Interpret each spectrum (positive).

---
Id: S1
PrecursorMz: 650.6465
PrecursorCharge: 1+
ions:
  632.635: 100  # C42H82NO2+ loss of H2O
  284.294: 28  # C18H38NO+
  266.286: 15  # C18H36N+
  302.305: 9  # C18H40NO2+
  60.045: 8  # C2H6NO+
  366.373: 6  # C24H48NO+
  614.623: 3
A weak lead: Cer 42:1;O2, C42H83NO3, [M+H]+. Estimated probability 0.66.

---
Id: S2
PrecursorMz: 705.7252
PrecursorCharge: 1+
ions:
  705.724: 100  # C46H93N2O2+ (precursor)
  270.315: 24  # C18H40N+
  184.133: 19  # C10H18NO2+
  435.431: 11  # C28H55N2O+
  166.123: 8  # C10H16NO+
  436.416: 6  # C28H54NO2+
  138.128: 6  # C9H16N+
  351.146: 5
  330.951: 5
  532.729: 5
  59.050: 5  # C3H7O+
  111.125: 4
  220.945: 4
  190.017: 4
Likely formula C46H92N2O2 ([M+H]+, ion C46H93N2O2+). Estimated probability 0.70.
Candidates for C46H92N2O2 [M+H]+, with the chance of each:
- N,N'-dioctadecyldecanediamide, CCCCCCCCCCCCCCCCCCNC(=O)CCCCCCCCC(=O)NCCCCCCCCCCCCCCCCCC, p=50%
- other, p=50%

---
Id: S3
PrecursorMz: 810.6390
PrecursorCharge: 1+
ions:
  363.290: 100  # C23H39O3+
  448.355: 28  # C24H51NO4P+
  655.171: 18
  205.196: 15  # C15H25+
  81.069: 14  # C6H9+
  450.981: 13
  172.108: 12
Ion formula probably C47H89NO7P+. Class: Glycerophospholipids. Estimated probability 0.89.

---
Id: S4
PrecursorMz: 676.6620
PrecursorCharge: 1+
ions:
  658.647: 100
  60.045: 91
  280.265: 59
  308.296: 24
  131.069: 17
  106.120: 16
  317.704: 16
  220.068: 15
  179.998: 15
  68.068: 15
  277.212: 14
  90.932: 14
Ion formula probably C44H86NO3+. This spectrum alone may not be enough to confirm it.

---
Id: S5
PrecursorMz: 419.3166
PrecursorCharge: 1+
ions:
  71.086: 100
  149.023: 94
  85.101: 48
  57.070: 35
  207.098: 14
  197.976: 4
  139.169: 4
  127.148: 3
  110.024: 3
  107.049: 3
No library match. Ranked ion formulas (unconfirmed): C26H43O4+ 0.89. The first would be C26H42O4 as [M+H]+. Under C26H43O4+: assigned ions: 149.023 C8H5O3+, 85.101 C6H13+, 71.086 C5H11+, 57.070 C4H9+.

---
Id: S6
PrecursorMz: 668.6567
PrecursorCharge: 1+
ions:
  650.644: 100  # C42H84NO3+ loss of H2O
  60.045: 45  # C2H6NO+
  300.290: 40  # C18H38NO2+
  282.278: 33  # C18H36NO+
  264.268: 21  # C18H34N+
  318.300: 10  # C18H40NO3+
  632.636: 8  # C42H82NO2+ loss of 2 H2O
  368.386: 7
  173.978: 7
  472.399: 6
  263.853: 6
  85.087: 6
A weak lead: Cer 42:0;O3, C42H85NO4, [M+H]+. Estimated probability 0.69.

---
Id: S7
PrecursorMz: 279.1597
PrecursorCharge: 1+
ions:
  149.023: 100  # C8H5O3+
  57.070: 5  # C4H9+
  180.904: 3
  167.035: 2
[M+H]+ of C16H22O4; best candidate, uncertain: MEHP, CCCCC(CC)COC(=O)c1ccccc1C(=O)O. Class: Benzene and substituted derivatives. Estimated probability 0.66.
Candidates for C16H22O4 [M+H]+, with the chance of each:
- MEHP, CCCCC(CC)COC(=O)c1ccccc1C(=O)O, p=66%
- Octyl hydrogen phthalate, CCCCCCCCOC(=O)c1ccccc1C(=O)O, p=4%
- other, p=30%

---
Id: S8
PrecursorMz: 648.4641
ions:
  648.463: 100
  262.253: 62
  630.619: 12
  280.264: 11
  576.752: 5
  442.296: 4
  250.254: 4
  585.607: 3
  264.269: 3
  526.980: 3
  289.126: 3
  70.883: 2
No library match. Ranked ion formulas (unconfirmed): C41H62NO5+ 0.23.

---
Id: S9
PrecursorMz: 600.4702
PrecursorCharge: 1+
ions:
  404.849: 100
  133.086: 83  # C6H13O3+
  89.060: 80  # C4H9O2+
  386.837: 57
  177.112: 32  # C8H17O4+
  284.887: 17
  264.268: 14  # C18H34N+
  415.254: 13  # C18H39O10+
  368.826: 11
  415.771: 9
  74.031: 8
  106.064: 8
  65.975: 7
  85.031: 7
Likely Polidocanol, CCCCCCCCCCCCOCCOCCOCCOCCOCCOCCOCCOCCOCCO or a close isomer (C30H62O10, [M+NH4]+). Class: Organooxygen compounds. Estimated probability 0.87.
Candidates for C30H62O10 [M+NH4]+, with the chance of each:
- Polidocanol, CCCCCCCCCCCCOCCOCCOCCOCCOCCOCCOCCOCCOCCO, p=87%
- other, p=13%

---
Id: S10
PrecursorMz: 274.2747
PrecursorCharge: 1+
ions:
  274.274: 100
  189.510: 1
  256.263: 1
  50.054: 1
Ion formula probably C16H36NO2+. This scan alone may not settle the call.

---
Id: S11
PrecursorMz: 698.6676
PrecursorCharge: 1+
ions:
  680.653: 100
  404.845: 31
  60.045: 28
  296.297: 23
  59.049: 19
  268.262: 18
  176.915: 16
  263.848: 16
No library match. Formula: undetermined. By mass alone: 60.045 C2H6NO+, 59.049 C3H7O+.

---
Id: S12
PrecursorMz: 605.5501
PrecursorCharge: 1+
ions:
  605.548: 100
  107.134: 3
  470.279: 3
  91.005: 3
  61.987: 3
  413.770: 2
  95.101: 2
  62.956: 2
The ion is C37H74NaO4+. Another ion of the same compound would help confirm this.

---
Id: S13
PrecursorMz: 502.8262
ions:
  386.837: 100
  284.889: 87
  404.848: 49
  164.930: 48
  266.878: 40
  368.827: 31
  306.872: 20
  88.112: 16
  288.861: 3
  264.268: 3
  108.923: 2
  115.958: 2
Reads as inorganic or metal-containing ion. Estimated probability 0.80.

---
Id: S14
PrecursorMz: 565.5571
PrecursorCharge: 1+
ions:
  71.086: 100  # C5H11+
  85.101: 71  # C6H13+
  57.070: 68  # C4H9+
  565.559: 45  # C37H73O3+ (precursor)
  57.034: 32  # C3H5O+
  224.920: 6
  99.116: 6  # C7H15+
  302.321: 5
  562.100: 4
  98.125: 4
  388.804: 4
Ion formula probably C37H73O3+. Another ion of the same compound would help confirm this. Estimated probability 0.84.

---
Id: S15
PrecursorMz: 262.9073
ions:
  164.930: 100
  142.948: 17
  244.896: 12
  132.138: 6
Reads as inorganic or metal-containing ion. Estimated probability 0.80.

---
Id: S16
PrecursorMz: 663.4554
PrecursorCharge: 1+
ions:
  495.267: 100  # C30H40O4P+
  551.329: 77  # C34H48O4P+
  607.397: 38
  663.447: 12  # C42H64O4P+ (precursor)
  439.202: 6  # C26H32O4P+
  311.768: 4
  618.680: 4
  57.070: 3
Likely Tris(2,4-di-tert-butylphenyl)phosphate, CC(C)(C)c1ccc(OP(=O)(Oc2ccc(C(C)(C)C)cc2C(C)(C)C)Oc2ccc(C(C)(C)C)cc2C(C)(C)C)c(C(C)(C)C)c1 (C42H63O4P, [M+H]+). Class: Organic phosphoric acids and derivatives. Estimated probability 0.80.
Candidates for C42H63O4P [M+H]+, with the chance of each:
- Tris(2,4-di-tert-butylphenyl)phosphate, CC(C)(C)c1ccc(OP(=O)(Oc2ccc(C(C)(C)C)cc2C(C)(C)C)Oc2ccc(C(C)(C)C)cc2C(C)(C)C)c(C(C)(C)C)c1, p=80%
- tris(3,5-ditert-butylphenyl) phosphate, CC(C)(C)c1cc(OP(=O)(Oc2cc(C(C)(C)C)cc(C(C)(C)C)c2)Oc2cc(C(C)(C)C)cc(C(C)(C)C)c2)cc(C(C)(C)C)c1, p=4%
- other, p=16%

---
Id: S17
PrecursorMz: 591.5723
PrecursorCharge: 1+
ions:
  71.086: 100  # C5H11+
  85.101: 78  # C6H13+
  591.569: 42  # C39H75O3+ (precursor)
  57.070: 35  # C4H9+
  577.841: 23
  544.585: 19
Ion formula probably C39H75O3+. Estimated probability 0.59.
Candidates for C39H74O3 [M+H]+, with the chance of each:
- 21-hydroxyhenicosyl (9Z,12Z)-octadeca-9,12-dienoate, CCCCCC=CCC=CCCCCCCCC(=O)OCCCCCCCCCCCCCCCCCCCCCO, p=12%
- other, p=88%

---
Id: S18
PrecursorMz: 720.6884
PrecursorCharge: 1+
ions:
  308.294: 100  # C20H38NO+
  60.045: 85  # C2H6NO+
  524.803: 15
  426.830: 14
  76.075: 11  # C3H10NO+
  119.899: 10
A weak lead: Cer 46:2;O3, C46H89NO4, [M+H]+. Estimated probability 0.51.

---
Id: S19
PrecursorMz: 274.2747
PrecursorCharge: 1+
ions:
  274.274: 100  # C16H36NO2+ (precursor)
  256.264: 2  # C16H34NO+ loss of H2O
  74.038: 1
  51.005: 1
Likely formula C16H35NO2 ([M+H]+, ion C16H36NO2+). Estimated probability 0.70.

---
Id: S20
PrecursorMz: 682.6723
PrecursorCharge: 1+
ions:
  664.660: 100  # C43H86NO3+ loss of H2O
  60.045: 20  # C2H6NO+
  87.982: 12
  199.954: 11
  203.155: 10
  93.963: 10
  50.990: 8
Likely the lipid Cer 43:0;O3 (C43H87NO4, [M+H]+). Estimated probability 0.72.

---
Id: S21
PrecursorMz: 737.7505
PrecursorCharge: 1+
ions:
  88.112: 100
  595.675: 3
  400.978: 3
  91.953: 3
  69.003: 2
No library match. Ranked ion formulas (unconfirmed): C47H97N2O3+ 0.45. By mass alone: 88.112 C5H14N+.

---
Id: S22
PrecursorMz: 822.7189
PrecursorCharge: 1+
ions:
  292.300: 100  # C20H38N+
  264.269: 38  # C18H34N+
  87.989: 13
  314.876: 12
  156.917: 11
  196.960: 11
  85.896: 10
  114.147: 9
Ion formula probably C50H96NO7+. Class: Sphingolipids. Estimated probability 0.80.

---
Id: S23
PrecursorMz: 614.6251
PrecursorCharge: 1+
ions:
  264.268: 100  # C18H34N+
  351.139: 3
  180.825: 3
  81.943: 3
  121.907: 3
  187.949: 3
  133.086: 3
  82.008: 3
A weak lead: Cer 42:1;O2, C42H83NO3, [M+H-2H2O]+. Another ion of the same compound would help confirm this. Estimated probability 0.51.

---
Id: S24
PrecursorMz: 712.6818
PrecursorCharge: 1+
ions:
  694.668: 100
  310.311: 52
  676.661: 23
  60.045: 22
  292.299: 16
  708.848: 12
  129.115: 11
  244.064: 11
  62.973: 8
The ion is C44H90NO5+.

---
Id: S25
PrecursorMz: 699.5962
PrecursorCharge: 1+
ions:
  105.001: 100  # C3H5O2S+
  71.086: 29  # C5H11+
  57.070: 26  # C4H9+
  85.101: 26  # C6H13+
  83.086: 11  # C6H11+
  97.101: 10  # C7H13+
  123.012: 9  # C3H7O3S+
  429.304: 8  # C24H45O4S+
  73.028: 6  # C3H5O2+
  382.804: 6
  576.107: 5
  53.940: 4
Likely formula C42H82O5S ([M+H]+, ion C42H83O5S+). Class: Carboxylic acids and derivatives. Estimated probability 0.87.
Candidates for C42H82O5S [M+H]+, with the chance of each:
- octadecyl 3-(3-octadecoxy-3-oxopropyl)sulfinylpropanoate, CCCCCCCCCCCCCCCCCCOC(=O)CCS(=O)CCC(=O)OCCCCCCCCCCCCCCCCCC, p=30%
- CC(C)CCCCCCCCCCCCCCCOC(=O)CC[S+]([O-])CCC(=O)OCCCCCCCCCCCCCCCC(C)C (in silico), p=3%
- other, p=67%

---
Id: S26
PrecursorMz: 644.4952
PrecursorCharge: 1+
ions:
  89.060: 100  # C4H9O2+
  133.086: 85  # C6H13O3+
  177.112: 45  # C8H17O4+
  606.166: 13
  143.140: 12
  247.976: 12
  89.863: 11
  81.075: 10
  56.929: 8
Likely formula C32H66O11 ([M+NH4]+, ion C32H70NO11+). Class: Organooxygen compounds. Estimated probability 0.85.
Candidates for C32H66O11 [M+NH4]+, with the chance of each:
- CCCCCCCCCCCCOCCOCCOCCOCCOCCOCCOCCOCCOCCOCCO, p=37%
- CC(C)CC(C)CC(CC(C)C)OCCOCCOCCOCCOCCOCCOCCOCCOCCOCCO, p=6%
- CCCCCCCCCCC(C)OCCOCCOCCOCCOCCOCCOCCOCCOCCOCCO (in silico), p=4%
- other, p=53%

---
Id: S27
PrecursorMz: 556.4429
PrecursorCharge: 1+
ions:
  89.060: 100  # C4H9O2+
  133.086: 92  # C6H13O3+
  371.226: 75
  177.112: 50  # C8H17O4+
  368.415: 10
  111.086: 9
  366.657: 9
  215.788: 8
  99.111: 8
  159.951: 8
  79.039: 7  # C2H7O3+
Likely Octaethylene glycol monododecyl ether, CCCCCCCCCCCCOCCOCCOCCOCCOCCOCCOCCOCCO or a close isomer (C28H58O9, [M+NH4]+). Class: Organooxygen compounds. Estimated probability 0.74.
Candidates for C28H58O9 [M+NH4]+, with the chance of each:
- Octaethylene glycol monododecyl ether, CCCCCCCCCCCCOCCOCCOCCOCCOCCOCCOCCOCCO, p=74%
- other, p=26%

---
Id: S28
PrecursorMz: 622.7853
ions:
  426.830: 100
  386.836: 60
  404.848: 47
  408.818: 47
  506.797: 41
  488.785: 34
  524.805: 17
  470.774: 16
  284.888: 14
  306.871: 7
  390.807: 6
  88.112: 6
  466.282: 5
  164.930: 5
Reads as inorganic or metal-containing ion. Estimated probability 0.80.

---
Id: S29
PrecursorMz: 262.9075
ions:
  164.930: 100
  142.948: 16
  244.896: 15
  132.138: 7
Reads as inorganic or metal-containing ion. Estimated probability 0.80.

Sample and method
Source: Homo sapiens
Mass spectrometer: Thermo Q Exactive Orbitrap
Study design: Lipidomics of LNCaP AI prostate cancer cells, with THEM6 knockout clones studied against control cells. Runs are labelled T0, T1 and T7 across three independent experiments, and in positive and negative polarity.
Preparation in this study: Single-phase butanol-methanol (1:1) extraction from cell plates with Splash Lipidomix internal standard; CSH C18 reversed-phase UPLC, Q Exactive Orbitrap, positive and negative ESI.
Sample metadata: material: LNCaP AI cells; extract: butanol-methanol (1:1); method: positive polarity, reversed-phase C18; strain: LNCaP AI
Study: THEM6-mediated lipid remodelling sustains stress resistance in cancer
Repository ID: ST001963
